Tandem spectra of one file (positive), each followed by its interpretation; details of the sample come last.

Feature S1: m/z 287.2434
**above 50% of base peak** 171.1492 [C9H19N2O+], 100.0757 [C5H10NO+]
**15-50%** 287.2436 [precursor]
**below 15%** 269.2332, 269.0510, 260.0977, 259.0148, 220.1032, 202.0922, 172.1528, 121.0648, 101.0789, 72.0810, 72.0446
-> [M+H]+ of C14H30N4O2, probably N1,N12-Diacetylspermine, CC(=O)NCCCNCCCCNCCCNC(C)=O. (p = 0.73). Observed at 28 s.
Chance of each structure for C14H30N4O2 [M+H]+: N1,N12-Diacetylspermine, CC(=O)NCCCNCCCCNCCCNC(C)=O 73%; none of these 27%

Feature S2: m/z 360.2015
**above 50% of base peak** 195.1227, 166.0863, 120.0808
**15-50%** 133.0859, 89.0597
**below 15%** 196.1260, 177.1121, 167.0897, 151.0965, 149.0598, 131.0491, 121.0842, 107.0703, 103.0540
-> Tentative formulas, best first: C17H30NO7+ (90% of fragment height). Assuming C17H30NO7+: main product ions: 195.1227 C8H19O5+, 166.0863 C9H12NO2+, 89.0597 C4H9O2+. Observed at 27 s.

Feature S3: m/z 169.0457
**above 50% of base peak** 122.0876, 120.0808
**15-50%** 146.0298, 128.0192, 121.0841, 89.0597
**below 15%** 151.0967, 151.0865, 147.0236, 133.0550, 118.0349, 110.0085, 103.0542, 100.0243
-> Probably not a sample metabolite as such: magnesium adduct ion, MgC5H9N2O3+. This scan alone may not settle the call. (p = 0.91). Observed at 27 s.

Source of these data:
Organism: Homo sapiens
Instrument: Q Exactive
Study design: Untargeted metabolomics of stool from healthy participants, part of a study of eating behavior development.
This injection: material: stool; method: C18 RP-UHPLC, Q Exactive, positive mode; extract: ethanol-water (9:1); clinical group: healthy
Project: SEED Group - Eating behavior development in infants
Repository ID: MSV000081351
